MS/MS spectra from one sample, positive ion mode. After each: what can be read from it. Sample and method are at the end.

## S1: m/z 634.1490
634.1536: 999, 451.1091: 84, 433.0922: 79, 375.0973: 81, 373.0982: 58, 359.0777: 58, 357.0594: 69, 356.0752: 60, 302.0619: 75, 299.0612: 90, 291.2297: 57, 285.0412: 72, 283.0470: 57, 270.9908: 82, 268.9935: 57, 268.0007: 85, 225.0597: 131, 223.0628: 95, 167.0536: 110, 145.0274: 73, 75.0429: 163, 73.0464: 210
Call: Low-mass fragments fit 75.0429 C3H7O2+. Formula: undetermined. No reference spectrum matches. Retention 26.8 min.

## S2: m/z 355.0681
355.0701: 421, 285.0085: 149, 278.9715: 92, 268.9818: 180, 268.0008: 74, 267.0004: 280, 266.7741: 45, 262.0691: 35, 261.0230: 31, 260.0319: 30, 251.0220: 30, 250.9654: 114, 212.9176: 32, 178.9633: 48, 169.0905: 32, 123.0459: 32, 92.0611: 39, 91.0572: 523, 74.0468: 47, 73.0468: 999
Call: Likely siloxane background ion. Estimated probability 0.95. Retention 26.8 min.

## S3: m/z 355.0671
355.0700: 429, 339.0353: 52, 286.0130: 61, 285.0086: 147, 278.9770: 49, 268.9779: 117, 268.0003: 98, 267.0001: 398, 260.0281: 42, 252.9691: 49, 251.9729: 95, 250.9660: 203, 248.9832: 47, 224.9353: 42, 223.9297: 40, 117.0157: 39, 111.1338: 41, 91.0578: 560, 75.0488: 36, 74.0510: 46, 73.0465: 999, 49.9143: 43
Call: Likely siloxane background ion. Estimated probability 0.95. Retention 26.8 min.

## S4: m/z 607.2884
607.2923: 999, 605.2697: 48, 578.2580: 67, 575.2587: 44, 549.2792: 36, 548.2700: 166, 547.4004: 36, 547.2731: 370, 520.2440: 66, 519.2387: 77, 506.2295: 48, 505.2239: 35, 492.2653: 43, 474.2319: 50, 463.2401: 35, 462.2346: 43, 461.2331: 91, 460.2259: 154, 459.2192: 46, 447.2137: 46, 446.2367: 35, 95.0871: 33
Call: Best ion formula, uncertain: C36H39N4O5+. A better scan would help confirm this. Estimated probability 0.76. Retention 26.8 min.
Chance of each structure for C36H38N4O5 [M+H]+: C=Cc1c(C)c2cc3nc(c4c5[nH]c(cc6nc(cc1[nH]2)C(C)=C6CC)c(C)c5=C(O)C4C(=O)OC)C(CCC(=O)OC)C=3C 15% | C=CC1=C(C)c2cc3nc(c4c5[nH]c(cc6[nH]c(cc1n2)c(C)c6CC)c(C)c5C(=O)OC(=O)C4)C(CCCOC(C)=O)C3C 4% | C=CC1=C(C)c2cc3[nH]c(cc4c(CCC(=O)O)c(C)c(cc5nc(cc1n2)C(C)=C5C=C)n4CCO)c(CCC(=O)O)c3C 3% | not listed 78%
Peak formulas, by exact mass: 607.2923 = C36H39N4O5+ (precursor) | 548.2700 = C35H36N2O4+• | 547.2731 = C34H35N4O3+ (loss of C2H4O2) | 520.2440 = C34H34NO4+ (loss of C2H5N3O) | 519.2387 = C32H31N4O3+ (loss of C4H8O2) | 506.2295 = C33H32NO4+ | 505.2239 = C31H29N4O3+ | 492.2653 = C32H34N3O2+ | 474.2319 = C32H30N2O2+• | 463.2401 = C31H31N2O2+ | 461.2331 = C30H29N4O+ | 460.2259 = C32H30NO2+

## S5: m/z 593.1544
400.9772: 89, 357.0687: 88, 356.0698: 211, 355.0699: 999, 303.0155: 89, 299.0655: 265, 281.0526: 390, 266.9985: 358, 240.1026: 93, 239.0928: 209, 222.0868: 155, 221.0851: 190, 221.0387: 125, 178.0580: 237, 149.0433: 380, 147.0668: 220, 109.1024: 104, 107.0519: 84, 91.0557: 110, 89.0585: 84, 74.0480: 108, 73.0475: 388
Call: Low-mass fragments fit 89.0585 C4H9O2+. Formula: undetermined. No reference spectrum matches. Retention 26.8 min.

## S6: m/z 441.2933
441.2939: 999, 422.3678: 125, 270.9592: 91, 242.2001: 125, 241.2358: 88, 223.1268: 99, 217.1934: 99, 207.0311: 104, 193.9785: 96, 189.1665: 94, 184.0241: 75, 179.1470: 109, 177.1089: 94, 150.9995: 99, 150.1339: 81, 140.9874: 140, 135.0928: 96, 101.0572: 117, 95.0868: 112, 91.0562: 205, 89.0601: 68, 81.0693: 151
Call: Best ion formula, uncertain: C26H42NaO4+. A better scan would help confirm this. Retention 26.9 min.

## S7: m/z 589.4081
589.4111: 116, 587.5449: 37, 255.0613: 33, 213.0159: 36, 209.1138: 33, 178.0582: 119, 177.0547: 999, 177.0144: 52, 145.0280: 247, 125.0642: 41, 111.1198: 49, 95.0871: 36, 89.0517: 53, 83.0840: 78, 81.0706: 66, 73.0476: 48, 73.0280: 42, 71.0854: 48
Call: Best ion formula, uncertain: C35H57O7+. A better scan would help confirm this. Estimated probability 0.81. Retention 26.9 min.
Peak formulas, by exact mass: 589.4111 = C35H57O7+ (precursor) | 177.0547 = C10H9O3+ | 145.0280 = C9H5O2+ | 81.0706 = C6H9+ | 73.0280 = C3H5O2+ | 71.0854 = C5H11+

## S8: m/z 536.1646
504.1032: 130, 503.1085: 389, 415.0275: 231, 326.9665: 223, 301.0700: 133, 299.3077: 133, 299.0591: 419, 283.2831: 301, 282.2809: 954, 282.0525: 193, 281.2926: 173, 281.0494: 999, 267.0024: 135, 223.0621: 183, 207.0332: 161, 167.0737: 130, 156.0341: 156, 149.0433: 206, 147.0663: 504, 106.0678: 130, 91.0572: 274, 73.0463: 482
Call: Formula: undetermined. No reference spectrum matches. Retention 26.9 min.

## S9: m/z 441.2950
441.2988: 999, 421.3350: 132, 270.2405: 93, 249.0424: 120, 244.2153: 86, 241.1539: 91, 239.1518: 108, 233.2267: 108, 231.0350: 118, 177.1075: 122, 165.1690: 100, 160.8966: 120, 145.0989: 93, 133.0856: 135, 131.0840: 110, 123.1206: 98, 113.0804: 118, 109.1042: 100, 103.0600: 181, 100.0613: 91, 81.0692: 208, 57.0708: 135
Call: [M+Na]+ of C26H42O4; best candidate, uncertain: Maxacalcitol, C=C1C(=CC=C2CCCC3(C)C2CCC3C(C)OCCC(C)(C)O)CC(O)CC1O. Retention 26.9 min.

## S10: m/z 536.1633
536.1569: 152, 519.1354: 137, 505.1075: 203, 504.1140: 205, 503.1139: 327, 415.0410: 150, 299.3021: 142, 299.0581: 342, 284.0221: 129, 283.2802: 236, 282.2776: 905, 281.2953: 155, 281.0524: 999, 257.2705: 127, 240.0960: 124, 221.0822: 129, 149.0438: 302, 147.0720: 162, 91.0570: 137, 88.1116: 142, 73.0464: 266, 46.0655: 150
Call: Neutral losses: NH3 to 519.1354. Low-mass fragments fit 88.1116 C5H14N+, 46.0655 C2H8N+. Formula: undetermined. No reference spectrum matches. Retention 26.9 min.

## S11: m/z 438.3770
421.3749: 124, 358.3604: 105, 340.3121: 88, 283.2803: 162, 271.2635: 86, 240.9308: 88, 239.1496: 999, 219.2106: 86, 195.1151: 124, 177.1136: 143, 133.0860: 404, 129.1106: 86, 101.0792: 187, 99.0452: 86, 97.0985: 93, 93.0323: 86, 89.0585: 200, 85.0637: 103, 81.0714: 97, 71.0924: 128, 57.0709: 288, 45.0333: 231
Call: Best ion formula, uncertain: C23H52NO6+. A better scan would help confirm this. Estimated probability 0.73. Retention 26.9 min.
Chance of each structure for C23H48O6 [M+NH4]+: 2-[2-[2-[2-(2-tridecoxyethoxy)ethoxy]ethoxy]ethoxy]ethanol, CCCCCCCCCCCCCOCCOCCOCCOCCOCCO 24% | CCCCCCCCCC(CCC)OCCOCCOCCOCCOCCO 3% | not listed 73%
Peak formulas, by exact mass: 239.1496 = C10H23O6+ | 219.2106 = C16H27+ | 93.0323 = C6H5O+ | 85.0637 = C5H9O+ | 57.0709 = C4H9+ | 45.0333 = C2H5O+

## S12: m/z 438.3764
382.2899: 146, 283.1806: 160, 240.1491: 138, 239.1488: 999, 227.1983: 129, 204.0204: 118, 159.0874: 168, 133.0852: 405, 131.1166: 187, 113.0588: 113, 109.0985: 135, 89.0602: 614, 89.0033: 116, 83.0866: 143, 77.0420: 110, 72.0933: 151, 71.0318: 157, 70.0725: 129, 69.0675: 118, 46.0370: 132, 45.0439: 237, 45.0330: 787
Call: Best ion formula, uncertain: C23H52NO6+. A better scan would help confirm this. Estimated probability 0.73. Retention 26.9 min.
Chance of each structure for C23H48O6 [M+NH4]+: 2-[2-[2-[2-(2-tridecoxyethoxy)ethoxy]ethoxy]ethoxy]ethanol, CCCCCCCCCCCCCOCCOCCOCCOCCOCCO 24% | CCCCCCCCCC(CCC)OCCOCCOCCOCCOCCO 3% | not listed 73%
Peak formulas, by exact mass: 239.1488 = C10H23O6+ | 227.1983 = C14H27O2+ | 113.0588 = C6H9O2+ | 83.0866 = C6H11+ | 45.0330 = C2H5O+

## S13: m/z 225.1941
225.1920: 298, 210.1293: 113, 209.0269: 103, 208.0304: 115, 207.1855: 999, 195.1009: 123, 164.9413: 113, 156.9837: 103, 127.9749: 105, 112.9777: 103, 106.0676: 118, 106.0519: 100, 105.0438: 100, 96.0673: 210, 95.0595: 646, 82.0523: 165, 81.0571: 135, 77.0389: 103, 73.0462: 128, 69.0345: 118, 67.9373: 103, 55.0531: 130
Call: Likely formula C13H24N2O ([M+H]+, ion C13H25N2O+). A better scan would help confirm this. Estimated probability 0.73. Retention 26.9 min.
Peak formulas, by exact mass: 207.1855 = C13H23N2+ (loss of H2O) | 95.0595 = C5H7N2+ | 77.0389 = C6H5+ | 69.0345 = C4H5O+ | 55.0531 = C4H7+

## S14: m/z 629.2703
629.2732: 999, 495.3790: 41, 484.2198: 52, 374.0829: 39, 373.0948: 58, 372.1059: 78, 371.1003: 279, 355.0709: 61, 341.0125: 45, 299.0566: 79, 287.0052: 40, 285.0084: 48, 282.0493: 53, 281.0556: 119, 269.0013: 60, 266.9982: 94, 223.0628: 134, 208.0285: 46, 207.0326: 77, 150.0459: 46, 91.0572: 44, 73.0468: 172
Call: Best ion formula, uncertain: C36H38N4NaO5+. Another ion of the same compound would help confirm this. Estimated probability 0.57. Retention 26.9 min.
Peak formulas, by exact mass: 629.2732 = C36H38N4NaO5+ (precursor) | 223.0628 = C14H9NO2+•

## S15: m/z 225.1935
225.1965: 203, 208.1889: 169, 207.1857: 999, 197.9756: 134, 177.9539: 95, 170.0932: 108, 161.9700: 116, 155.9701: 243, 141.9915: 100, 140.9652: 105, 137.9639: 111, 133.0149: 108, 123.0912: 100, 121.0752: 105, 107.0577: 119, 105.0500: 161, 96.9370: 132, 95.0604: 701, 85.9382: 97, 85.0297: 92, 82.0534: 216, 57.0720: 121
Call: Likely formula C13H24N2O ([M+H]+, ion C13H25N2O+). A better scan would help confirm this. Estimated probability 0.75. Retention 26.9 min.
Peak formulas, by exact mass: 225.1965 = C13H25N2O+ (precursor) | 207.1857 = C13H23N2+ (loss of H2O) | 123.0912 = C7H11N2+ | 121.0752 = C7H9N2+ | 95.0604 = C5H7N2+

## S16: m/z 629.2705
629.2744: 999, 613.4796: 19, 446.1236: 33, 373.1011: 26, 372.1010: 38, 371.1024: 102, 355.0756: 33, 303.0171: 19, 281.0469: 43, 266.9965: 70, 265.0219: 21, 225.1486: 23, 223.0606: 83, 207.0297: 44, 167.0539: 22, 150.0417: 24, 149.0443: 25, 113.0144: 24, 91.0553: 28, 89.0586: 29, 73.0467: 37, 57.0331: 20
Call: Low-mass fragments fit 91.0553 C7H7+, 89.0586 C4H9O2+, 57.0331 C3H5O+. Formula: undetermined. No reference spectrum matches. Retention 26.9 min.

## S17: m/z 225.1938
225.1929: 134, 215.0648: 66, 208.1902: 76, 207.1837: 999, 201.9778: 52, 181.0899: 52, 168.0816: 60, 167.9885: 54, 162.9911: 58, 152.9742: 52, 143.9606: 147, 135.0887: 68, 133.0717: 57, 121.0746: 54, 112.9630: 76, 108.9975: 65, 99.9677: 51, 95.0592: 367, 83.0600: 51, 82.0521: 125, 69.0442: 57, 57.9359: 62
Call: Likely formula C13H24N2O ([M+H]+, ion C13H25N2O+). A better scan would help confirm this. Estimated probability 0.76. Retention 26.9 min.
Peak formulas, by exact mass: 207.1837 = C13H23N2+ (loss of H2O) | 121.0746 = C7H9N2+ | 95.0592 = C5H7N2+ | 83.0600 = C4H7N2+ | 69.0442 = C3H5N2+

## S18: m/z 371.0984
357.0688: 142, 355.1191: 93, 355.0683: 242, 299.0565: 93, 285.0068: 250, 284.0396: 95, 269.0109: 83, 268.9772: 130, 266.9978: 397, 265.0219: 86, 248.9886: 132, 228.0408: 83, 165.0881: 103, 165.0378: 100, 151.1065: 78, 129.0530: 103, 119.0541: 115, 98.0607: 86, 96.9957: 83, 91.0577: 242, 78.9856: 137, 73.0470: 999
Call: Low-mass fragments fit 151.1065 C5H15N2O3+, 98.0607 C5H8NO+. Formula: undetermined. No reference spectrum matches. Retention 27.0 min.

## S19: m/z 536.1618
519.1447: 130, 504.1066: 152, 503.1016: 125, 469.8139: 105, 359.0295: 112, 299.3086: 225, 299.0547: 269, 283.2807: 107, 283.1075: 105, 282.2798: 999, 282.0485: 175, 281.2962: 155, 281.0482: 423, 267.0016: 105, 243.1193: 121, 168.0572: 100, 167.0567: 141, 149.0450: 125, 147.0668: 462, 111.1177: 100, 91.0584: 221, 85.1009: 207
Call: Likely siloxane background ion. A better scan would help confirm this. Estimated probability 0.91. Retention 27.0 min.

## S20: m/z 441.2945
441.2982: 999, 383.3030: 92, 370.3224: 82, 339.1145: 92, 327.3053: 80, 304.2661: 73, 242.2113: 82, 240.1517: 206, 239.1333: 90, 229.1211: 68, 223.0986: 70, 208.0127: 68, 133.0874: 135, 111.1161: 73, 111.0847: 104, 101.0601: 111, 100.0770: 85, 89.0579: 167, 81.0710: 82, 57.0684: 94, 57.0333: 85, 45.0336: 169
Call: Best ion formula, uncertain: C26H42NaO4+. A better scan would help confirm this. Retention 27.1 min.

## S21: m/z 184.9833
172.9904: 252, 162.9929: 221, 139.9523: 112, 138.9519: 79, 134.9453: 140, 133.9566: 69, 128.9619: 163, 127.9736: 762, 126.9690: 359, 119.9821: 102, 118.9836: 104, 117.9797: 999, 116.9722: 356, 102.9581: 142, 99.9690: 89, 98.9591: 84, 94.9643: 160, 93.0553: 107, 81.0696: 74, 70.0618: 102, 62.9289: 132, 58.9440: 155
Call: Likely inorganic or metal-containing ion. A better scan would help confirm this. Estimated probability 0.63. Retention 27.1 min.

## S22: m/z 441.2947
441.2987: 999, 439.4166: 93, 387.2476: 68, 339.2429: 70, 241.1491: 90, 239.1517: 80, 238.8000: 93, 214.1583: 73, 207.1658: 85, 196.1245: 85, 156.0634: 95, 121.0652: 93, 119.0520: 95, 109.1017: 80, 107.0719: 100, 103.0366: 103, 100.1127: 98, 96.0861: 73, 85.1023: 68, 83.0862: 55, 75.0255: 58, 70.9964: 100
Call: Best ion formula, uncertain: C26H42NaO4+. A better scan would help confirm this. Retention 27.1 min.

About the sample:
Source: Nepenthes x ventrata
Mass spectrometer: Bruker Daltonics maXis series
Study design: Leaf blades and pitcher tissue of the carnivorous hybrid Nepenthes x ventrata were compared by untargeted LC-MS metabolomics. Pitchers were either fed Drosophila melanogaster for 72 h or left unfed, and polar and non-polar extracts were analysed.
Sample: treatment: untreated (no prey); material: leaf blade; method: diluted 1:10 injection, positive mode; extract: polar (methanol buffer); time: 72 h
Data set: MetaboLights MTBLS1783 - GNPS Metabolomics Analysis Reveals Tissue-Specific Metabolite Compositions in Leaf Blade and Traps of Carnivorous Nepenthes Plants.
